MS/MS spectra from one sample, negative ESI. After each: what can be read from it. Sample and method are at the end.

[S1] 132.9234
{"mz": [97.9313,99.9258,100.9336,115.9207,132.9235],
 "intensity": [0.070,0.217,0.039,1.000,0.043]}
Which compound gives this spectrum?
Likely inorganic or metal-containing ion. Estimated probability 0.80. Observed at 6.9 min. Energy setting: 57.

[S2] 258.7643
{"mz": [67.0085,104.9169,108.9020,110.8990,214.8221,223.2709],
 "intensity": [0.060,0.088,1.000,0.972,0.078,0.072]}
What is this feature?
Likely inorganic or metal-containing ion. This scan alone may not settle the call. Estimated probability 0.78. Observed at 6.9 min. Energy setting: 57.

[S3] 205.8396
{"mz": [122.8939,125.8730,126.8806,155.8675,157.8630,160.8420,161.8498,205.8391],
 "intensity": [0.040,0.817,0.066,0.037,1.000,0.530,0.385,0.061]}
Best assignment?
Likely inorganic or metal-containing ion. Estimated probability 0.80. Observed at 7.0 min. Energy setting: 57.

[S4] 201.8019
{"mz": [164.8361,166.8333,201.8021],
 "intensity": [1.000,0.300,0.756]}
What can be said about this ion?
Likely inorganic or metal-containing ion. This scan alone may not settle the call. Estimated probability 0.78. Observed at 7.0 min. Energy setting: 57.

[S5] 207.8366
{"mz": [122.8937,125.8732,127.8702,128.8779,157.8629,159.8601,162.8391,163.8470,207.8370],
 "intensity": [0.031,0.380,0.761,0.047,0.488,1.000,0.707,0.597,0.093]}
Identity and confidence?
Likely inorganic or metal-containing ion. Estimated probability 0.80. Observed at 7.0 min. Energy setting: 57.

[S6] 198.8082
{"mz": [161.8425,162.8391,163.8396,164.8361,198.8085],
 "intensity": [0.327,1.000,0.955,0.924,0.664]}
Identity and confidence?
Likely inorganic or metal-containing ion. Estimated probability 0.80. Observed at 7.0 min. Energy setting: 57.

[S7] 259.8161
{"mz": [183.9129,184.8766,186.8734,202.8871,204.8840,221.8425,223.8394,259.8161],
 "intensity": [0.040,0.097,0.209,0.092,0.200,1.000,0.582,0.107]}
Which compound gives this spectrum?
Likely inorganic or metal-containing ion. Estimated probability 0.80. Observed at 7.0 min. Energy setting: 57.

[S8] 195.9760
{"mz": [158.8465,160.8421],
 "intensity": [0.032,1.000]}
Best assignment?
Likely inorganic or metal-containing ion. Estimated probability 0.80. The spectrum may be mixed. Observed at 6.9 min. Energy setting: 57.

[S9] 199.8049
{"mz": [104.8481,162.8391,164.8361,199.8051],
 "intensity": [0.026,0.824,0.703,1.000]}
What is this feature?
Likely inorganic or metal-containing ion. This scan alone may not settle the call. Estimated probability 0.78. Observed at 6.9 min. Energy setting: 57.

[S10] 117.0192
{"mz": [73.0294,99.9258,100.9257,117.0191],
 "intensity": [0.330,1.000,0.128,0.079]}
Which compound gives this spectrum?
Ion C4H5O4-, likely [M-H]- of C4H6O4; structure open. The spectrum may be mixed. Observed at 6.9 min. Energy setting: 57.

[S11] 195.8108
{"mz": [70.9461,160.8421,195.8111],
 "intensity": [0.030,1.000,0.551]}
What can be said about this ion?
Likely inorganic or metal-containing ion. Estimated probability 0.80. Observed at 6.9 min. Energy setting: 57.

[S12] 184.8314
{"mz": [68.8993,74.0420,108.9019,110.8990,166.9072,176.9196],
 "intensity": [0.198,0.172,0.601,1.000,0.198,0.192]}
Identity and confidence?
Likely inorganic or metal-containing ion. Estimated probability 0.65. Observed at 7.0 min. Energy setting: 57.

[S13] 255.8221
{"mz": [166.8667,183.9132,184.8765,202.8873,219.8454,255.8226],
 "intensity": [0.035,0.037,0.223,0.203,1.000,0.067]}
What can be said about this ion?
Likely inorganic or metal-containing ion. Estimated probability 0.80. Observed at 7.0 min. Energy setting: 57.

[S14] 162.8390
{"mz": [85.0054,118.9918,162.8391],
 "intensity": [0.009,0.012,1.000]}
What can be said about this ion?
Likely inorganic or metal-containing ion. This scan alone may not settle the call. Estimated probability 0.78. Observed at 6.9 min. Energy setting: 57.

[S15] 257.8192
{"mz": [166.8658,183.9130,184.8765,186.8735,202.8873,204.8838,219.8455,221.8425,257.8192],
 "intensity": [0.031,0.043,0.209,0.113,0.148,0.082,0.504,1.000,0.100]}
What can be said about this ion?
Likely inorganic or metal-containing ion. Estimated probability 0.80. Observed at 7.0 min. Energy setting: 57.

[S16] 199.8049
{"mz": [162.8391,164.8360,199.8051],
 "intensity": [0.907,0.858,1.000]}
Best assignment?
Likely inorganic or metal-containing ion. This scan alone may not settle the call. Estimated probability 0.78. Observed at 6.9 min. Energy setting: 57.

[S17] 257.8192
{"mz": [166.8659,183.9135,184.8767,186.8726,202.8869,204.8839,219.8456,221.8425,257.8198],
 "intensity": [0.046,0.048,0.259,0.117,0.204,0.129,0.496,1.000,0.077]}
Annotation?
Likely inorganic or metal-containing ion. Estimated probability 0.80. Observed at 7.0 min. Energy setting: 57.

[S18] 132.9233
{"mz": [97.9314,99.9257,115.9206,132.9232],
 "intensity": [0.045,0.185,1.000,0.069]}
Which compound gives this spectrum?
Likely inorganic or metal-containing ion. This scan alone may not settle the call. Estimated probability 0.78. Observed at 6.9 min. Energy setting: 57.

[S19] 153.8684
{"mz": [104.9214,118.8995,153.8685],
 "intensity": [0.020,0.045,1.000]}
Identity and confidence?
Likely inorganic or metal-containing ion. This scan alone may not settle the call. Estimated probability 0.78. Observed at 6.9 min. Energy setting: 57.

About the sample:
Species: Homo sapiens; Rickettsia parkeri
Acquired on: Thermo Q Exactive HF hybrid Orbitrap
Strain: A549
Time: 4 days
Material: A549 cells
Treatment: Rickettsia parkeri infection
Sample: genotype: Rickettsia parkeri & human
Project: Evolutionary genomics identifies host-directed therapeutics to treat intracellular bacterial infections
